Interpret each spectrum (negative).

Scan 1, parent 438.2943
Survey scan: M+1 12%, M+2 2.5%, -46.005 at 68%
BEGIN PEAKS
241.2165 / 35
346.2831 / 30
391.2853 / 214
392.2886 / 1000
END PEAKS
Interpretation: The ion is C25H41O6-. What was isolated is the M+1 isotope of that ion. Retention 10.7 min. CE 35.

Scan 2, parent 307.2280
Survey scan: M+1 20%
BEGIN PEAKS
59.0136 / 265 <C2H3O2->
113.0970 / 112 <C7H13O->
113.1063 / 77
163.1490 / 126 <C12H19->
188.1313 / 76
191.1807 / 98 <C14H23->
203.9178 / 71
207.1388 / 1000 <C13H19O2->
232.2572 / 78
245.2282 / 154
289.2174 / 899 <C19H29O2- (H2O lost)>
307.2279 / 854 <precursor>
END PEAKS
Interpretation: A weak lead: FA 19:3;O, C19H32O3, [M-H]-. Estimated probability 0.50. Retention 10.5 min. CE 35.

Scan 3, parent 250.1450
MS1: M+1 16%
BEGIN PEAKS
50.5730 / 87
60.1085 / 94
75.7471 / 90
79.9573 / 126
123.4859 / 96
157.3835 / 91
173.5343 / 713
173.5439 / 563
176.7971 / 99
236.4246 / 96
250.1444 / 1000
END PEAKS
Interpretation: The ion is C14H20NO3-. This scan alone may not settle the call. Much of the strong signal is not assigned to this ion. Retention 10.5 min. CE 35.

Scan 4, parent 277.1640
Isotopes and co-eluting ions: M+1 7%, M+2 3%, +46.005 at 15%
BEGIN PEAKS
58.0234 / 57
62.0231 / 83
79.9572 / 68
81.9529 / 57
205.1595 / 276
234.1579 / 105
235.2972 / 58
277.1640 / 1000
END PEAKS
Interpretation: The ion is C16H22NO3-. What was isolated is the M+1 isotope of that ion. Retention 10.5 min. CE 35.

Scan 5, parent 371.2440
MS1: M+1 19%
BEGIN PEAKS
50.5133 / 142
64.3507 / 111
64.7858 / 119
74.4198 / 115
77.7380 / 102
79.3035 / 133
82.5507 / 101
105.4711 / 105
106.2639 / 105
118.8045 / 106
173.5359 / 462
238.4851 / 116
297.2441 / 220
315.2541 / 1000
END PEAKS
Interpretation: The ion is C20H35O6-. Much of the strong signal is not assigned to this ion. Retention 10.6 min. CE 35.

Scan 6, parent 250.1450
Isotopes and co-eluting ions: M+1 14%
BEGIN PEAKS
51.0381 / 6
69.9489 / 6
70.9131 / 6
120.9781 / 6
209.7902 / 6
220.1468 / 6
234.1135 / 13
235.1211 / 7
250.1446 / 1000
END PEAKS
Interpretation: [M-H]- of C14H21NO3; best candidate, uncertain: 2,6-Di-tert-butyl-4-nitrophenol, CC(C)(C)c1cc([N+](=O)[O-])cc(C(C)(C)C)c1O. Retention 10.5 min. CE 35.

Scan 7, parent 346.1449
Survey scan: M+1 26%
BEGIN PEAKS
50.8986 / 16
63.9849 / 18
71.9043 / 18
74.0260 / 16
177.8431 / 17
330.1133 / 46 <C21H16NO3- (CH4 lost)>
331.1209 / 81 <C21H17NO3-•>
334.1349 / 23
346.1446 / 1000 <precursor>
END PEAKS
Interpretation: Tentative composition C22H20NO3-. Estimated probability 0.74. Retention 10.5 min. CE 35.
Chance of each structure for C22H21NO3 [M-H]-: COc1c(C)[nH]c2ccc3c(c2c1=O)C1CCCC3(c2ccccc2)O1 (14%); something else (86%)

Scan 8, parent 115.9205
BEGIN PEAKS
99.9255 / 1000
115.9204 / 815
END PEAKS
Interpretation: Reads as inorganic or metal-containing ion. This scan alone may not settle the call. Estimated probability 0.78. Retention 10.5 min. CE 35.

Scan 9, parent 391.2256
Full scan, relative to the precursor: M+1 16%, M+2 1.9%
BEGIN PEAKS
78.9586 / 67 <O3P->
89.0241 / 173 <C3H5O3->
149.9787 / 40
149.9880 / 33
149.9960 / 37
152.9955 / 202 <C3H6O5P->
255.2327 / 1000 <C16H31O2->
327.2705 / 44
329.2845 / 35
343.2641 / 56
345.2799 / 147
347.2952 / 36
355.2650 / 45
391.2269 / 102 <precursor>
END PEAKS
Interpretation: [M-H]- of C19H37O6P; a weak lead is CPA(16:0/0:0), CCCCCCCCCCCCCCCC(=O)OCC1COP(=O)(O)O1 or something close to it. Estimated probability 0.58. Retention 10.6 min. CE 35.
Chance of each structure for C19H37O6P [M-H]-: CPA(16:0/0:0), CCCCCCCCCCCCCCCC(=O)OCC1COP(=O)(O)O1 (58%); something else (42%)

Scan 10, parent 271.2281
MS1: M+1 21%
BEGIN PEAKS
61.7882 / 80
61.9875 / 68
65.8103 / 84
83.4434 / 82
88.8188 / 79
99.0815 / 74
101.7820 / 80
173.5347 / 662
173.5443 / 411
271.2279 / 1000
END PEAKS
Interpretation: The ion is C16H31O3-. This scan alone may not settle the call. Much of the strong signal is not assigned to this ion. Retention 10.6 min. CE 35.

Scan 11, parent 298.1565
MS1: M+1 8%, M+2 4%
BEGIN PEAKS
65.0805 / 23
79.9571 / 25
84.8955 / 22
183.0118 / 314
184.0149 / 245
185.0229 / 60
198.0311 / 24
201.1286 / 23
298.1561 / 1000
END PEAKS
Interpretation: C16H25O3S-; most likely C16H26O3S as [M-H]-. No structure assigned. Likely class: Benzene and substituted derivatives. What was isolated is the M+1 isotope of that ion. Estimated probability 0.93. Retention 10.6 min. CE 35.

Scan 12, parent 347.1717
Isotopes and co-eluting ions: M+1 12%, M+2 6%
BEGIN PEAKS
59.0135 / 52 <C2H3O2->
78.9589 / 38
111.1106 / 40
217.0719 / 363 <C9H13O6->
285.1349 / 156
301.1660 / 1000 <C15H25O6- (CH2O2 lost)>
303.2318 / 61
END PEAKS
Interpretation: Tentative composition C16H27O8-. This scan alone may not settle the call. Estimated probability 0.72. Retention 10.6 min. CE 35.

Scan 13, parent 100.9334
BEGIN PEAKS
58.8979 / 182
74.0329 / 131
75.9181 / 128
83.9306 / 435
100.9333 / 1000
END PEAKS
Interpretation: Reads as inorganic or metal-containing ion. Estimated probability 0.65. Retention 10.6 min. CE 35.

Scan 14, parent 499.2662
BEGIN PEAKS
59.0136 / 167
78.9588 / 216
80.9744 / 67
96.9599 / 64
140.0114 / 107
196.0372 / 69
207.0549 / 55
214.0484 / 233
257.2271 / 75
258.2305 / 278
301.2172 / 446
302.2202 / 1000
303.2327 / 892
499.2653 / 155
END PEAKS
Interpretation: The ion is C25H41NO7P-. What was isolated is the M+1 isotope of that ion. Estimated probability 0.98. Retention 10.5 min. CE 35.

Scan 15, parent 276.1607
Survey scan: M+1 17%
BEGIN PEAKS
79.9570 / 28
204.1518 / 8
205.1601 / 10 <C14H21O- (C2HNO2 lost)>
220.1464 / 28 <C14H20O2-•>
228.1517 / 16
229.1597 / 35
230.1542 / 7
231.1391 / 24 <C15H19O2- (CH3NO lost)>
233.1545 / 181 <C15H21O2- (HNCO lost)>
246.1626 / 15
276.1602 / 1000 <precursor>
END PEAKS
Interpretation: Likely 2,6-ditert-butyl-4-[(E)-2-nitroethenyl]phenol, CC(C)(C)c1cc(C=C[N+](=O)[O-])cc(C(C)(C)C)c1O (C16H23NO3, [M-H]-). Estimated probability 0.73. Retention 10.5 min. CE 35.
Chance of each structure for C16H23NO3 [M-H]-: 2,6-ditert-butyl-4-[(E)-2-nitroethenyl]phenol, CC(C)(C)c1cc(C=C[N+](=O)[O-])cc(C(C)(C)C)c1O (73%); something else (27%)

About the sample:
Organism or sample type: Homo sapiens
MS platform: Thermo Fusion Tribrid Orbitrap
Treatment: after FMT-AID
Clinical group: ulcerative colitis
Material: colon biopsy
This injection: factor: Post-FMT; chromatography: Reversed phase; ACQUITY UPLC CSH C18 (100 x 1 mm, 1.7 um); sample source: Biopsy
Study: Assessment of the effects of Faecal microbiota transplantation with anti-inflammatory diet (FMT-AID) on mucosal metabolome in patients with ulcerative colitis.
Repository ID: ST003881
